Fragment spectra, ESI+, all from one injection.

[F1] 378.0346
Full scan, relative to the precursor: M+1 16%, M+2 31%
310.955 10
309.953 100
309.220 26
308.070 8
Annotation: Likely inorganic or metal-containing ion. Retention time: 2389 s. CE 35.

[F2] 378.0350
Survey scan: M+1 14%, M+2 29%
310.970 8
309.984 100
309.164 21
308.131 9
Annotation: Likely inorganic or metal-containing ion. Retention time: 2373 s. CE 35.

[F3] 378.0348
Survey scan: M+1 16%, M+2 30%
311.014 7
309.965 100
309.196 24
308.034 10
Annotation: Likely inorganic or metal-containing ion. This scan alone may not settle the call. Retention time: 2387 s. CE 35.

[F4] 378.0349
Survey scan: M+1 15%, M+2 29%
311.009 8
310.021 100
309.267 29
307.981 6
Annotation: Likely inorganic or metal-containing ion. This scan alone may not settle the call. Retention time: 2384 s. CE 35.

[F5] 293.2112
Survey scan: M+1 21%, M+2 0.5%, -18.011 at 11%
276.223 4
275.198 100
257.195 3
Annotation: Best ion formula, uncertain: C18H29O3+. Retention time: 2386 s. CE 35.

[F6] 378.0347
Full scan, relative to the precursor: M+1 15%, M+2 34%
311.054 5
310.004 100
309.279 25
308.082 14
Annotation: Likely inorganic or metal-containing ion. This scan alone may not settle the call. Retention time: 2395 s. CE 35.

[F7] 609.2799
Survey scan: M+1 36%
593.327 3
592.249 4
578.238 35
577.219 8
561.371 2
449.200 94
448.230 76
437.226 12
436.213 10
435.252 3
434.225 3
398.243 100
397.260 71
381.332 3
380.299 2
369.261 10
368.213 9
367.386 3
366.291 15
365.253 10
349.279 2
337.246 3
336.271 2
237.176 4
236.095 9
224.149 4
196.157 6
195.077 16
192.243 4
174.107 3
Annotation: Tentatively Reserpine, COC(=O)C1C2CC3c4[nH]c5cc(OC)ccc5c4CCN3CC2CC(OC(=O)c2cc(OC)c(OC)c(OC)c2)C1OC (C33H40N2O9, [M+H]+). This scan alone may not settle the call. Retention time: 2390 s. CE 35.
Structure candidates for C33H40N2O9 [M+H]+, most likely first: Reserpine, COC(=O)C1C2CC3c4[nH]c5cc(OC)ccc5c4CCN3CC2CC(OC(=O)c2cc(OC)c(OC)c(OC)c2)C1OC, p=53%; Methoserpidine, COC(=O)C1C2CC3c4[nH]c5ccc(OC)cc5c4CCN3CC2CC(OC(=O)c2cc(OC)c(OC)c(OC)c2)C1OC, p=6%; not listed, p=41%
Peaks: 195.077 C9H11N2O3+; 436.213 C26H30NO5+ (loss of C7H11NO4); 437.226 C22H33N2O7+ (loss of C11H8O2); 578.238 C32H36NO9+ (loss of CH5N); 592.249 C33H38NO9+ (loss of NH3)

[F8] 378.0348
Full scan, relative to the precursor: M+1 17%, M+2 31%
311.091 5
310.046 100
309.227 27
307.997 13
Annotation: Likely inorganic or metal-containing ion. This scan alone may not settle the call. Retention time: 2377 s. CE 35.

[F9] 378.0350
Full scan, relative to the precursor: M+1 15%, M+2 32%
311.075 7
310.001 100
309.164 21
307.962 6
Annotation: Likely inorganic or metal-containing ion. This scan alone may not settle the call. Retention time: 2385 s. CE 35.

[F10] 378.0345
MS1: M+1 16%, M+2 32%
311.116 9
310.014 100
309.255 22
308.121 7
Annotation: Likely inorganic or metal-containing ion. This scan alone may not settle the call. Retention time: 2391 s. CE 35.

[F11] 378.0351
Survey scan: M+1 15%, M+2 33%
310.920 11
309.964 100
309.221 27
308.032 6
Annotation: Likely inorganic or metal-containing ion. This scan alone may not settle the call. Retention time: 2375 s. CE 35.

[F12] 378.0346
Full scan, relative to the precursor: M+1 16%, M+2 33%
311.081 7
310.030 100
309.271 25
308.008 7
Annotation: Likely inorganic or metal-containing ion. This scan alone may not settle the call. Retention time: 2393 s. CE 35.

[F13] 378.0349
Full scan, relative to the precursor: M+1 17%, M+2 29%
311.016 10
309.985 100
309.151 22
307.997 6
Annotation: Likely inorganic or metal-containing ion. This scan alone may not settle the call. Retention time: 2379 s. CE 35.

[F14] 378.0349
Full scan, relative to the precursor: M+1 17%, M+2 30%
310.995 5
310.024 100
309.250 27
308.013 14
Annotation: Likely inorganic or metal-containing ion. This scan alone may not settle the call. Retention time: 2380 s. CE 35.

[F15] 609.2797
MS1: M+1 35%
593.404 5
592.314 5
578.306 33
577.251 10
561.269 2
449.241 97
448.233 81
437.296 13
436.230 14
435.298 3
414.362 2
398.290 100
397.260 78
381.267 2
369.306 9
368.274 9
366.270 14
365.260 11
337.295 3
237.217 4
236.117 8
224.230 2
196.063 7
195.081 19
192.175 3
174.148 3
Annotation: Best ion formula, uncertain: C33H41N2O9+. This scan alone may not settle the call. Retention time: 2392 s. CE 35.
Peaks: 195.081 C14H11O+; 365.260 C24H33N2O+; 448.233 C24H34NO7+ (loss of C9H7NO2); 449.241 C27H33N2O4+ (loss of C6H8O5); 577.251 C32H37N2O8+ (loss of CH4O)

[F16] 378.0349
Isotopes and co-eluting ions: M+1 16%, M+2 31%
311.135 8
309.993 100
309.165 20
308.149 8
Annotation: Likely inorganic or metal-containing ion. This scan alone may not settle the call. Retention time: 2382 s. CE 35.

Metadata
Listed for the study as a whole: Jatropha curcas, blank sample
Instrument: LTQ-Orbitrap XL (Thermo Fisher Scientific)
Run details: isolate: KDRI2022_SE15_JC0002; dev stage: stage 2; tissue: fruit; organism: Jatropha curcas
Data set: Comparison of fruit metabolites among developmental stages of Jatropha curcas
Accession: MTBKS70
